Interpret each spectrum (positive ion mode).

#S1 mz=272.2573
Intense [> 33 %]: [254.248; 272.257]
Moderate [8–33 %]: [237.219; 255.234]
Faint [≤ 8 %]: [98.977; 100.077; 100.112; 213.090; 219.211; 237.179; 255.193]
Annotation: Tentative composition C16H34NO2+. A better scan would help confirm this. (p = 0.78). tR 113 s.
Assigned peaks: m/z 254.248 C16H32NO+ (loss of H2O); m/z 272.257 C16H34NO2+ (precursor)

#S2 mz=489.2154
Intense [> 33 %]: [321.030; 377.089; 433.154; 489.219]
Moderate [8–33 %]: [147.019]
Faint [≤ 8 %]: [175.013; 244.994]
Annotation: Tentative composition C23H39O7P2+. This ion alone may not settle the call. (p = 0.72). tR 124 s.
Assigned peaks: m/z 147.019 C5H8O3P+; m/z 377.089 C15H23O7P2+; m/z 433.154 C19H31O7P2+ (loss of C4H8); m/z 489.219 C23H39O7P2+ (precursor)

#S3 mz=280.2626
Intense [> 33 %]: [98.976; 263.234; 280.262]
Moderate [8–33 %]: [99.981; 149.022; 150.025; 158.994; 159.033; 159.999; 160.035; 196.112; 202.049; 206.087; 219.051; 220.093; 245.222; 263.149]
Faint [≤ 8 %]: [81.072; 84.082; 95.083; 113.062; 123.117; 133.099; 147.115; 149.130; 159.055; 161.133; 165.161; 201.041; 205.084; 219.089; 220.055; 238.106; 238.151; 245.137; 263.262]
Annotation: Ion formula C18H34NO+; adduct and structure open. A better scan would help confirm this. Some main peaks are unassigned, so the spectrum may be mixed. tR 126 s.

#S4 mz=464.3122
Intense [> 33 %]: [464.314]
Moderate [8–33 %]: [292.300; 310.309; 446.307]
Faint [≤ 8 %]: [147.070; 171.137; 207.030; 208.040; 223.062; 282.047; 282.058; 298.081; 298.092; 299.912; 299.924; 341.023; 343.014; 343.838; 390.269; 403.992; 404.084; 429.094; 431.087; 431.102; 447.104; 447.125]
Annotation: Ion formula C23H47NO6P+; adduct and structure open. A better scan would help confirm this. tR 127 s.

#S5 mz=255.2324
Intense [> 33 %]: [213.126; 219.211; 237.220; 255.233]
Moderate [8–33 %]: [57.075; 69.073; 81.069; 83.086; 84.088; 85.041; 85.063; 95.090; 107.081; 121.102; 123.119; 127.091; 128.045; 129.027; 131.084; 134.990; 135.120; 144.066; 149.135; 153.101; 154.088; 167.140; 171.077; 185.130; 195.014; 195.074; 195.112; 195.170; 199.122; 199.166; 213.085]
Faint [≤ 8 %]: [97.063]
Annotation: Ion formula C16H31O2+; adduct and structure open. A better scan would help confirm this. tR 129 s.

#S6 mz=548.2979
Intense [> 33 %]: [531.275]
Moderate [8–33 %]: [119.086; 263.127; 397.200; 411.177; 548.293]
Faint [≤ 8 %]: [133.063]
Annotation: Ion C33H42NO6+, likely [M+NH4]+ of C33H38O6; structure open. (p = 0.90). tR 132 s.
Assigned peaks: m/z 119.086 C9H11+; m/z 263.127 C15H19O4+; m/z 397.200 C24H29O5+; m/z 531.275 C33H39O6+ (loss of NH3)

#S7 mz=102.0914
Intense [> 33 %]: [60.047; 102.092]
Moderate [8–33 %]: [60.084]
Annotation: Tentative composition C5H12NO+. tR 133 s.

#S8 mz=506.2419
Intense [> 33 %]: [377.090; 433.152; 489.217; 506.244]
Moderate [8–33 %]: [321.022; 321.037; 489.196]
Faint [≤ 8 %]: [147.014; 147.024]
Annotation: Ion C23H42NO7P2+, likely [M+NH4]+ of C23H38O7P2; structure open. (p = 0.80). tR 135 s.
Assigned peaks: m/z 377.090 C15H23O7P2+; m/z 433.152 C19H31O7P2+ (loss of C4H11N); m/z 489.217 C23H39O7P2+ (loss of NH3); m/z 506.244 C23H42NO7P2+ (precursor)
Ranked candidates for C23H38O7P2 [M+NH4]+: CC(C)(C)c1cc(C(C)(C)C)c(OP2OCC3(CO2)COP(=O)(O)OC3)c(C(C)(C)C)c1 (in silico), p=0.18; something else, p=0.82

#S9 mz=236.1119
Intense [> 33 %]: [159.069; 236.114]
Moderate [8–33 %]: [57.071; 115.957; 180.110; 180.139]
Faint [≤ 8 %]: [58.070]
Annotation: Ion formula C9H18NO6+; adduct and structure open. A better scan would help confirm this. tR 139 s.

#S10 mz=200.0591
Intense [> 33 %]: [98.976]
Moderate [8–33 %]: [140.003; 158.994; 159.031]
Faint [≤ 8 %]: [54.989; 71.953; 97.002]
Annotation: Likely calcium adduct ion: CaC7H14NO3+. (p = 0.58). tR 144 s.

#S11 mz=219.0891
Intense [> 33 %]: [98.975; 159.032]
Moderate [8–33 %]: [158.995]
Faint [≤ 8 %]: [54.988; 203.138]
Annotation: Likely metal adduct ion. (p = 0.71). tR 144 s.

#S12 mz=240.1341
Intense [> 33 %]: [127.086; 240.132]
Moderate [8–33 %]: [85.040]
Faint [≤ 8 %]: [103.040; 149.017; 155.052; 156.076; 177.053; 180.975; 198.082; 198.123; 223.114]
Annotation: Precursor loses C2H2O to 198.123. By mass alone: 156.076 C6H10N3O2+, 127.086 C6H11N2O+. tR 144 s.

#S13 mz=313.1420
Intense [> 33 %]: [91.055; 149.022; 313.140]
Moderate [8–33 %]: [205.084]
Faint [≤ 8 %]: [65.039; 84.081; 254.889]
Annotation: [M+H]+ of C19H20O4; a weak lead is Benzyl butyl phthalate, CCCCOC(=O)c1ccccc1C(=O)OCc1ccccc1 or something close to it. A better scan would help confirm this. (p = 0.65). tR 145 s.
Assigned peaks: m/z 65.039 C5H5+; m/z 91.055 C7H7+; m/z 149.022 C8H5O3+; m/z 313.140 C19H21O4+ (precursor)
Ranked candidates for C19H20O4 [M+H]+: Benzyl butyl phthalate, CCCCOC(=O)c1ccccc1C(=O)OCc1ccccc1, p=0.65; something else, p=0.35

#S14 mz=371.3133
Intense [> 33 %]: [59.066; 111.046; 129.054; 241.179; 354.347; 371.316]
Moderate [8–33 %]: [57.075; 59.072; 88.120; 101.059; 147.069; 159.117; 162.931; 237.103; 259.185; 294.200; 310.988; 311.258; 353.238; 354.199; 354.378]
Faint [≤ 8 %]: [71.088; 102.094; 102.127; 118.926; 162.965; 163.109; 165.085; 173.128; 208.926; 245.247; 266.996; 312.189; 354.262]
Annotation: Tentative composition C22H43O4+. A better scan would help confirm this. tR 147 s.

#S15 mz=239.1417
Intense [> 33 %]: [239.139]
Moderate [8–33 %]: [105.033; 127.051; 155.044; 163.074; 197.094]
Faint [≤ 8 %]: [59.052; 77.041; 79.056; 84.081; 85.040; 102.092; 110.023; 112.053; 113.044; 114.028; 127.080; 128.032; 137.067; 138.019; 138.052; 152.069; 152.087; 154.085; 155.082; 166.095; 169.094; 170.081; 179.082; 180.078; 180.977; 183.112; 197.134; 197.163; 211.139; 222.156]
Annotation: Precursor loses C3H6 to 197.094. By mass alone: 102.092 C5H12NO+. tR 150 s.

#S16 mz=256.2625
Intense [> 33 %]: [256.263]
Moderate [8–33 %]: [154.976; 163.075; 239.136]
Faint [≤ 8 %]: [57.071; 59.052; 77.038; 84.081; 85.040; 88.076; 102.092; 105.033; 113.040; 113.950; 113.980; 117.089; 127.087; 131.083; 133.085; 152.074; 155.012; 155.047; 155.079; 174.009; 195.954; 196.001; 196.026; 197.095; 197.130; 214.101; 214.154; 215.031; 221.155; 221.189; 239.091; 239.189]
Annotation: Tentative composition C16H34NO+. This spectrum alone may not be enough to confirm it. tR 151 s.

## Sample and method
Species: Homo sapiens
Study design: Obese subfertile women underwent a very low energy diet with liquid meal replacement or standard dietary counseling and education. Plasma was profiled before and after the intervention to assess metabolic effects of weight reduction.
Sample metadata: material: plasma
Title: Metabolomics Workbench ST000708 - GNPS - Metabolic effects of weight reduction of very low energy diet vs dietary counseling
